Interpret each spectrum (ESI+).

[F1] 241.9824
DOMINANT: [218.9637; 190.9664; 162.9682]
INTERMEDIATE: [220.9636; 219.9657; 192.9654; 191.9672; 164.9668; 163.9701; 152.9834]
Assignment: Reads as inorganic or metal-containing ion. It comes off at 0.2 min.

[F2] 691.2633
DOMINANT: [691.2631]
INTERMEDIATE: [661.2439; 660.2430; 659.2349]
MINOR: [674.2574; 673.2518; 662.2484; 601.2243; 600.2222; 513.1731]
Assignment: Losses from the precursor: H2O to 673.2518, CH4O to 659.2349. It comes off at 2.9 min.

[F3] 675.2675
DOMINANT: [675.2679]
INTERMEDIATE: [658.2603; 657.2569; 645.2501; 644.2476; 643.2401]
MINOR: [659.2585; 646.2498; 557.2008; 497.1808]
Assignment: Losses from the precursor: H2O to 657.2569, CH4O to 643.2401. It comes off at 2.9 min.

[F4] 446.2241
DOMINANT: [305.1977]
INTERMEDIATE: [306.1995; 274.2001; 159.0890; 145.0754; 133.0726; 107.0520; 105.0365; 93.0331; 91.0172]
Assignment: By mass alone: 93.0331 C6H5O+. It comes off at 3.0 min.

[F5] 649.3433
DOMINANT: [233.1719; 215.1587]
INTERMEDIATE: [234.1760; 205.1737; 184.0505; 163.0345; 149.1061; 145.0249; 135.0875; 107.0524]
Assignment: Unassigned. It comes off at 3.0 min.

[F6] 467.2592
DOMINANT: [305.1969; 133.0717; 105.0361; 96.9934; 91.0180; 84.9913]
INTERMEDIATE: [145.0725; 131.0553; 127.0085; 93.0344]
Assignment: No confident match or formula. It comes off at 3.1 min.

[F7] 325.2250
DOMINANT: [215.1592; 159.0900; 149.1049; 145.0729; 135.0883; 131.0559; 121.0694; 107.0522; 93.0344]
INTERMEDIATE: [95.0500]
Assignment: Unknown. It comes off at 3.2 min.

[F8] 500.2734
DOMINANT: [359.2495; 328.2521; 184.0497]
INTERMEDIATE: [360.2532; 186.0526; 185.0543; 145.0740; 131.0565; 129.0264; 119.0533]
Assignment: No confident match or formula. It comes off at 3.2 min.

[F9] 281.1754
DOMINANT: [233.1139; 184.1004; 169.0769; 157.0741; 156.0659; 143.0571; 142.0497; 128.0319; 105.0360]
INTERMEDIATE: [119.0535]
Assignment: Unassigned. It comes off at 3.4 min.

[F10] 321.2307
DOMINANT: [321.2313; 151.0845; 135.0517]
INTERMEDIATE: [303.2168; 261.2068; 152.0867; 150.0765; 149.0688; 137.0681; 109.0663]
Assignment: Unassigned. It comes off at 3.5 min.

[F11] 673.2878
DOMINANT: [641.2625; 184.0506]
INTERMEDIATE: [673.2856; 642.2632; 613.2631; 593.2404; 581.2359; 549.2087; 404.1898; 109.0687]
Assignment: Ion C36H41N4O9+, likely [M+H]+ of C36H40N4O9; structure open. It comes off at 3.5 min.
Peak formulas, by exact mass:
  184.0506 C10H6N3O+
  404.1898 C16H28N4O8+•
  549.2087 C29H31N3O8+•
  581.2359 C30H35N3O9+•
  593.2404 C34H33N4O6+ (loss of C2H8O3)
  641.2625 C35H37N4O8+ (loss of CH4O)
  673.2856 precursor

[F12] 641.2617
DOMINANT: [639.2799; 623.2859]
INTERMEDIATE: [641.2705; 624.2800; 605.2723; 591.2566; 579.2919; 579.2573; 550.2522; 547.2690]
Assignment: Ion formula probably C35H37N4O8+. It comes off at 3.6 min.

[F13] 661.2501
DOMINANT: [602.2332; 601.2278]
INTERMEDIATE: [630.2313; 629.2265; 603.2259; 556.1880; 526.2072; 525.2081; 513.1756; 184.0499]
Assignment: Ion formula probably C31H42NaO14+. A better scan would help confirm this. It comes off at 3.6 min.
Peak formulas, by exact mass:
  184.0499 C10H9NaO2+•
  525.2081 C27H34NaO9+ (loss of C4H8O5)
  601.2278 C31H37O12+ (loss of H5NaO2)
  602.2332 C29H39NaO12+•

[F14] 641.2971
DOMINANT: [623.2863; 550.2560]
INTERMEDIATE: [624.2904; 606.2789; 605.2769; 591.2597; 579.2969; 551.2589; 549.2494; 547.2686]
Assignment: Losses from the precursor: H2O to 623.2863. It comes off at 3.6 min.

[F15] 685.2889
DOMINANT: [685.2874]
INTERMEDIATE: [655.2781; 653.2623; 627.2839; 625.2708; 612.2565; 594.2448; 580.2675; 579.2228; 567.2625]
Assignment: Ion C37H41N4O9+, likely [M+H]+ of C37H40N4O9; structure open. A better scan would help confirm this. It comes off at 3.7 min.
Peak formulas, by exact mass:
  567.2625 C35H37NO6+•
  579.2228 C33H31N4O6+ (loss of C4H10O3)
  594.2448 C31H36N3O9+ (loss of C6H5N)
  612.2565 C34H36N4O7+•
  653.2623 C36H37N4O8+ (loss of CH4O)
  655.2781 C36H39N4O8+ (loss of CH2O)
  685.2874 precursor

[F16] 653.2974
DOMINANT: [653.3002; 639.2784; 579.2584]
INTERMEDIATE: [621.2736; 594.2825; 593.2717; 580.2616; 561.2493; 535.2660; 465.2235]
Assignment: Ion formula probably C37H41N4O7+. A better scan would help confirm this. It comes off at 3.7 min.

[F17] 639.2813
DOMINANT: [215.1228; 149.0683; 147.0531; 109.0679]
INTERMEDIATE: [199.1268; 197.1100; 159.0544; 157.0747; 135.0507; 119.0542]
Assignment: Ion formula probably C36H39N4O7+. A better scan would help confirm this. It comes off at 3.8 min.

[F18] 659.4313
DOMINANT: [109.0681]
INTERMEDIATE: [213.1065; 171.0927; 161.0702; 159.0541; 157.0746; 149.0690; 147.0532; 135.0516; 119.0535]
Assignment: No annotation. It comes off at 3.8 min.

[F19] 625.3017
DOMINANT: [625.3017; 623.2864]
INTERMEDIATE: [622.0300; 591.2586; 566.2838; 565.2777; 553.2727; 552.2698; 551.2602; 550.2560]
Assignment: Ion formula probably C36H41N4O6+. A better scan would help confirm this. It comes off at 3.9 min.

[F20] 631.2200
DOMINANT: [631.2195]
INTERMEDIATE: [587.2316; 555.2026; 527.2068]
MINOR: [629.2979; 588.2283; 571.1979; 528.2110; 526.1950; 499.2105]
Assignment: Ion C36H31N4O7+, likely [M+H]+ of C36H30N4O7; structure open. It comes off at 3.9 min.

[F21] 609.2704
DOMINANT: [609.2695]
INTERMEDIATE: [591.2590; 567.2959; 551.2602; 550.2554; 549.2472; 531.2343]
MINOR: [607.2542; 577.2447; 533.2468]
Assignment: Ion formula probably C34H41O10+. It comes off at 4.0 min.

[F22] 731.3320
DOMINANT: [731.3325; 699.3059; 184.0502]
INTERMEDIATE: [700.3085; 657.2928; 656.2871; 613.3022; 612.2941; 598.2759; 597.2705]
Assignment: Losses from the precursor: CH4O to 699.3059. It comes off at 4.0 min.

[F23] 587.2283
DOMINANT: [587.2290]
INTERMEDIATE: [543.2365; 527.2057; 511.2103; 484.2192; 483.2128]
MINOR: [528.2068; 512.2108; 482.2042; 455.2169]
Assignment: Losses from the precursor: CO2 to 543.2365, C2H4O2 to 527.2057. It comes off at 4.0 min.

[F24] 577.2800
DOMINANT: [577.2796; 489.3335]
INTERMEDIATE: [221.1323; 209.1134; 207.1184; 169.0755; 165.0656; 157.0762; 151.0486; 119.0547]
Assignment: By mass alone: 157.0762 C10H9N2+. It comes off at 4.1 min.

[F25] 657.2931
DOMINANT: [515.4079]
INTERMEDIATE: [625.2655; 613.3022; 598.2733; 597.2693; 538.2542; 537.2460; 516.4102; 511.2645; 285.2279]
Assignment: Ion formula probably C36H41N4O8+. Another ion of the same compound would help confirm this. It comes off at 4.1 min.

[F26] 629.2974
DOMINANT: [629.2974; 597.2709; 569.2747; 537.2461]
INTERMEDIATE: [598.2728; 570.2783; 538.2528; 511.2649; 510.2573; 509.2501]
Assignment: Losses from the precursor: CH4O to 597.2709, C2H4O2 to 569.2747. It comes off at 4.1 min.

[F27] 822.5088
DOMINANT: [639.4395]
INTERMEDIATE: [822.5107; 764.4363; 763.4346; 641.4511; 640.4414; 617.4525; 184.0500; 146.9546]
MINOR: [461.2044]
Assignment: Losses from the precursor: C3H9N to 763.4346. It comes off at 4.3 min.

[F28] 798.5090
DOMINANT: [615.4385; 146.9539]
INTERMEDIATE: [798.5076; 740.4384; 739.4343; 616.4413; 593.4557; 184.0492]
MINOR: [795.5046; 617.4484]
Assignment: Losses from the precursor: C3H9N to 739.4343. It comes off at 4.5 min.

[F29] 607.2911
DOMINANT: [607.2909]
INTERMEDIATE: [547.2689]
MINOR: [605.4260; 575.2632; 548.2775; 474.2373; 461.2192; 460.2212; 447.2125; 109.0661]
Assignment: Ion formula probably C36H39N4O5+. A better scan would help confirm this. It comes off at 4.7 min.
Peak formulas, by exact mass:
  461.2192 C26H29N4O4+ (loss of C10H10O)
  474.2373 C28H32N3O4+ (loss of C8H7NO)
  547.2689 C34H35N4O3+ (loss of C2H4O2)
  548.2775 C34H36N4O3+•
  607.2909 precursor

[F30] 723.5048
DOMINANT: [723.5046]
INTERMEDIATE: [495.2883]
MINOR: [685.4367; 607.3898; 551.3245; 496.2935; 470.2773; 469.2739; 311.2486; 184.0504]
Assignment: Ion formula probably C39H72NaO10+. A better scan would help confirm this. It comes off at 5.1 min.

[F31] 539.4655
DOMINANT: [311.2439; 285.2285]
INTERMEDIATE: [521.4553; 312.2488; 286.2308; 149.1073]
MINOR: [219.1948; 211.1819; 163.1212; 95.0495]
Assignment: Losses from the precursor: H2O to 521.4553. By mass alone: 149.1073 C9H13N2+, 95.0495 C6H7O+. Candidate ion formulas, none certain: C29H59N6O3+ 0.08. It comes off at 5.1 min.

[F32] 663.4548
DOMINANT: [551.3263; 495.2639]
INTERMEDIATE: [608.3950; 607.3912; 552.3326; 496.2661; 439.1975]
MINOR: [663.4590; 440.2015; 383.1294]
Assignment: Ion formula C42H64O4P+; adduct and structure open. It comes off at 8.6 min.

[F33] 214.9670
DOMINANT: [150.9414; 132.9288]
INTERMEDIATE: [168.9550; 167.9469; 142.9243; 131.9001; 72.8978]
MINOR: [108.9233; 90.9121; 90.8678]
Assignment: Reads as inorganic or metal-containing ion. It comes off at 9.4 min.

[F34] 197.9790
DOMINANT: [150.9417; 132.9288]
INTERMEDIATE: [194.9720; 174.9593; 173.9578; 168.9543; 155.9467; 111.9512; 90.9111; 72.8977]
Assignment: Reads as inorganic or metal-containing ion. It comes off at 9.8 min.

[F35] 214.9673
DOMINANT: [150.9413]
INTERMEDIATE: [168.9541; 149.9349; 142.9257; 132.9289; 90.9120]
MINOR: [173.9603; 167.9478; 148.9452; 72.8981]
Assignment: Reads as inorganic or metal-containing ion. It comes off at 9.9 min.

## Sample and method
Source: Pseudo-nitzschia multistriata
Instrument: impact HD
Study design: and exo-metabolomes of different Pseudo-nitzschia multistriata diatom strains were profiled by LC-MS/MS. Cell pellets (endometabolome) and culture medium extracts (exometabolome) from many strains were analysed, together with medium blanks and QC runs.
Material: cells (endometabolome)
Project: Pseudo-nitzschia multistriata
